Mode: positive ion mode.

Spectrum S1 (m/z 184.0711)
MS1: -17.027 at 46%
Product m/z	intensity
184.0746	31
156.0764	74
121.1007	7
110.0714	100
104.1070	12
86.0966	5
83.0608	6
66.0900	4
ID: [M+H]+ of C7H9N3O3, probably 2-formamido-3-(1H-imidazol-5-yl)propanoic acid, O=CNC(Cc1cnc[nH]1)C(=O)O. Class: Carboxylic acids and derivatives. Eluted at 5.4 min. Collision energy 35.
Candidates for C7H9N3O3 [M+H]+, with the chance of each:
  2-formamido-3-(1H-imidazol-5-yl)propanoic acid, O=CNC(Cc1cnc[nH]1)C(=O)O: 0.73
  something else: 0.27
Fragment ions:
  83.0608 = C4H7N2+ (piece *Cc1cnc[nH]1)
  110.0714 = C5H8N3+ histidine immonium
  156.0764 = C6H10N3O2+ (CO lost)

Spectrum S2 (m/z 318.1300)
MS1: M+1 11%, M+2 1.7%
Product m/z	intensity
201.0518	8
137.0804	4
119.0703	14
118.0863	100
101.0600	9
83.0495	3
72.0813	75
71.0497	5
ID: Formula candidates: C10H25NO8P+, score 0.77; C15H21NNaO5+, score 0.11. The first would be C10H24NO8P as [M+H]+. Assuming C10H25NO8P+: fragment formulas: 201.0518 C5H14O6P+, 119.0703 C5H11O3+, 118.0863 C5H12NO2+, 101.0600 C5H9O2+, 72.0813 C4H10N+, 71.0497 C4H7O+. Eluted at 5.4 min. Collision energy 35.

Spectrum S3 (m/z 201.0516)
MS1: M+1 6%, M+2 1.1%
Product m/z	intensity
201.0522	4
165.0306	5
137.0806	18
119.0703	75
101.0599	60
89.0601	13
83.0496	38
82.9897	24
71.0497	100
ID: [M+H]+ of C5H13O6P, probably OCC(CO)(CO)COP(O)O. Eluted at 5.5 min. Collision energy 35.
Candidates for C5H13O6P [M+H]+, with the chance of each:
  OCC(CO)(CO)COP(O)O: 0.72
  something else: 0.28
Fragment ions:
  71.0497 = C4H7O+ (CH7O5P lost)
  82.9897 = H4O3P+ (C5H10O3 lost)
  83.0496 = C5H7O+ (H7O5P lost)
  89.0601 = C4H9O2+ (CH5O4P lost)
  101.0599 = C5H9O2+ (H5O4P lost)
  119.0703 = C5H11O3+ (piece *CC(CO)(CO)CO)
  165.0306 = C5H10O4P+ (2 H2O lost)
  201.0522 = C5H14O6P+ precursor

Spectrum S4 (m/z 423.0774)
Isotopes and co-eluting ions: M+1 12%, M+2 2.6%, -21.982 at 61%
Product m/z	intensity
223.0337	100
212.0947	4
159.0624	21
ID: [2M+Na]+ of C5H13O6P; best candidate, uncertain: OCC(CO)(CO)COP(O)O. This ion alone may not settle the call. Eluted at 5.5 min. Collision energy 35.
Fragment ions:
  159.0624 = C5H12NaO4+
  223.0337 = C5H13NaO6P+

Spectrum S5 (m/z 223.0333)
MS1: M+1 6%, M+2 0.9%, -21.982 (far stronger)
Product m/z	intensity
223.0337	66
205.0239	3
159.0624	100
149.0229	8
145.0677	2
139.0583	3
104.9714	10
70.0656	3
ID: Tentative composition C5H13NaO6P+. Eluted at 5.5 min. Collision energy 35.

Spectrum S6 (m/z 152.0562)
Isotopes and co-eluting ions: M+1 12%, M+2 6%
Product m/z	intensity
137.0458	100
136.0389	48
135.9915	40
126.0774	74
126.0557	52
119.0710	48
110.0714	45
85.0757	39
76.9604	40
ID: Tentative composition C5H6N5O+. Some main peaks are unassigned, so the spectrum may be mixed. Eluted at 5.6 min. Collision energy 35.

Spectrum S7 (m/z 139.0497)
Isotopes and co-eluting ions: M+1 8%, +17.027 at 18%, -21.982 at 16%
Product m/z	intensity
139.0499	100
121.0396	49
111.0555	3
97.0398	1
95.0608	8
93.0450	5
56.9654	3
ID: [M+H]+ of C6H6N2O2; probably Urocanic acid, O=C(O)C=Cc1cnc[nH]1 or a near isomer. Class: Azoles. Eluted at 5.7 min. Collision energy 35.
Candidates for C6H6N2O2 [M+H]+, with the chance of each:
  Urocanic acid, O=C(O)C=Cc1cnc[nH]1: 0.46
  something else: 0.54
Fragment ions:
  93.0450 = C5H5N2+ (CH2O2 lost)
  95.0608 = C5H7N2+ (CO2 lost)
  111.0555 = C5H7N2O+ (CO lost)
  121.0396 = C6H5N2O+ (H2O lost)
  139.0499 = C6H7N2O2+ precursor

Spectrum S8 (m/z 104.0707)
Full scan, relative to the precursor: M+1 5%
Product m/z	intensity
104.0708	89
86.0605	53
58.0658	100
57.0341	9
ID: [M+H]+ of C4H9NO2, probably 3-aminoisobutanoic acid, CC(CN)C(=O)O. Eluted at 5.7 min. Collision energy 35.
Candidates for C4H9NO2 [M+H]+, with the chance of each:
  3-aminoisobutanoic acid, CC(CN)C(=O)O: 0.70
  something else: 0.30
Fragment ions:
  57.0341 = C3H5O+ (CH5NO lost)
  58.0658 = C3H8N+ (CH2O2 lost)
  86.0605 = C4H8NO+ (H2O lost)
  104.0708 = C4H10NO2+ precursor

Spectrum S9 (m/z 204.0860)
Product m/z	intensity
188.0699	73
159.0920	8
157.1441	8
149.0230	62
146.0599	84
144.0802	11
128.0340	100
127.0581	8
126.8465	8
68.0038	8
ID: Composition C8H14NO5+; not identified further. This ion alone may not settle the call. Some main peaks are unassigned, so the spectrum may be mixed. The spectrum may be mixed. Eluted at 5.8 min. Collision energy 35.

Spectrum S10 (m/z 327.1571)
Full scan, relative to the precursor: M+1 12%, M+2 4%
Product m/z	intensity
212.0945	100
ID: Formula candidates: C12H27N2O6S+, score 0.12. Eluted at 5.8 min. Collision energy 35.

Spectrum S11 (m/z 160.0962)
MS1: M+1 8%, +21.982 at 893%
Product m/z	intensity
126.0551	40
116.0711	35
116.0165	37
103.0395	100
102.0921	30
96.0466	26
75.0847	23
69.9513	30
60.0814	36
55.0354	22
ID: Ion C7H14NO3+, likely [M+H]+ of C7H13NO3; structure open. Eluted at 5.8 min. Collision energy 35.
Candidates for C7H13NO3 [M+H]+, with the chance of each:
  3-Dehydrocarnitine, C[N+](C)(C)CC(=O)CC(=O)[O-]: 0.28
  something else: 0.72
Fragment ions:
  60.0814 = C3H10N+ (C4H4O3 lost)
  102.0921 = C5H12NO+ (C2H2O2 lost)
  103.0395 = C4H7O3+ (C3H7N lost)
  116.0711 = C5H10NO2+ (C2H4O lost)
  126.0551 = C6H8NO2+ (CH6O lost)

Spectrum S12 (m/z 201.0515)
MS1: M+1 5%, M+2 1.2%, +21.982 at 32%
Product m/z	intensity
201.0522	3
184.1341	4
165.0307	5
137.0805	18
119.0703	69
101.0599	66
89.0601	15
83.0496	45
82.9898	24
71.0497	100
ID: [M+H]+ of C5H13O6P, probably OCC(CO)(CO)COP(O)O. Eluted at 5.8 min. Collision energy 35.
Candidates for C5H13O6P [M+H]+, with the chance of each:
  OCC(CO)(CO)COP(O)O: 0.72
  something else: 0.28
Fragment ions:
  71.0497 = C4H7O+ (CH7O5P lost)
  82.9898 = H4O3P+ (C5H10O3 lost)
  83.0496 = C5H7O+ (H7O5P lost)
  89.0601 = C4H9O2+ (CH5O4P lost)
  101.0599 = C5H9O2+ (H5O4P lost)
  119.0703 = C5H11O3+ (piece *CC(CO)(CO)CO)
  165.0307 = C5H10O4P+ (2 H2O lost)
  201.0522 = C5H14O6P+ precursor

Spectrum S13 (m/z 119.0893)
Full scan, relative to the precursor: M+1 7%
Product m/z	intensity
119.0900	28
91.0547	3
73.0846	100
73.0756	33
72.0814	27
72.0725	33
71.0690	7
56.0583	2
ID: Composition C5H12NO2+; not identified further. What was isolated is the M+1 isotope of that ion. Eluted at 5.9 min. Collision energy 35.

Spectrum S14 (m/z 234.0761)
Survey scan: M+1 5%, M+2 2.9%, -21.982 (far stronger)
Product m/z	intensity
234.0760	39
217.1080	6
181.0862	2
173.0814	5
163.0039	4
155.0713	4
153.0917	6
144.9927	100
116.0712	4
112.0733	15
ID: [M+Na]+ of C7H17NO4S; best candidate, uncertain: C[N+](C)(CCO)CCCS(=O)(=O)[O-]. Class: Organic sulfonic acids and derivatives. Eluted at 6.0 min. Collision energy 35.
Candidates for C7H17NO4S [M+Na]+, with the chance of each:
  C[N+](C)(CCO)CCCS(=O)(=O)[O-]: 0.58
  something else: 0.42
Fragment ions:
  112.0733 = C4H11NNaO+ (C3H6O3S lost)
  144.9927 = C3H6NaO3S+ (C4H11NO lost)
  234.0760 = C7H17NNaO4S+ precursor

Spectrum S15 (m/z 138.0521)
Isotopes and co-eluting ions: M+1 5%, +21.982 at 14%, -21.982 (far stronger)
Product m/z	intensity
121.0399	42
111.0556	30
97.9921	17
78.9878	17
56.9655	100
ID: Composition C5H9NNaO2+; not identified further. This ion alone may not settle the call. Some main peaks are unassigned, so the spectrum may be mixed. Eluted at 6.0 min. Collision energy 35.

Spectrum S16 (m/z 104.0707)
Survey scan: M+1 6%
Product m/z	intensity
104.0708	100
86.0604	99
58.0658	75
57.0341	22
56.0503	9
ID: [M+H]+ of C4H9NO2; best candidate, uncertain: 3-aminoisobutanoic acid, CC(CN)C(=O)O. Eluted at 6.1 min. Collision energy 35.
Candidates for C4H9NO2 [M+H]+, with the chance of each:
  3-aminoisobutanoic acid, CC(CN)C(=O)O: 0.69
  something else: 0.31
Fragment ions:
  56.0503 = C3H6N+ (CH4O2 lost)
  57.0341 = C3H5O+ (CH5NO lost)
  58.0658 = C3H8N+ (CH2O2 lost)
  86.0604 = C4H8NO+ (H2O lost)
  104.0708 = C4H10NO2+ precursor

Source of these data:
Sample origin: Mus musculus
Mass spectrometer: Thermo Q Exactive Orbitrap
Preparation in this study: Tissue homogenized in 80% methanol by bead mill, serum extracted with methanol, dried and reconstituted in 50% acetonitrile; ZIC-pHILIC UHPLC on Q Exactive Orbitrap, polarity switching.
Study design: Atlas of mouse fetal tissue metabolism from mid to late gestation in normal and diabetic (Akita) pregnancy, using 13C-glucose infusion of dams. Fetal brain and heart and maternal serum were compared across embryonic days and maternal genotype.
Material: fetal heart
Genotype: Akita diabetic dam
Time: embryonic day 10
Treatment: 13C-glucose infusion of dam for 3 hours
Health: diabetic pregnancy (hyperglycemic)
Dataset: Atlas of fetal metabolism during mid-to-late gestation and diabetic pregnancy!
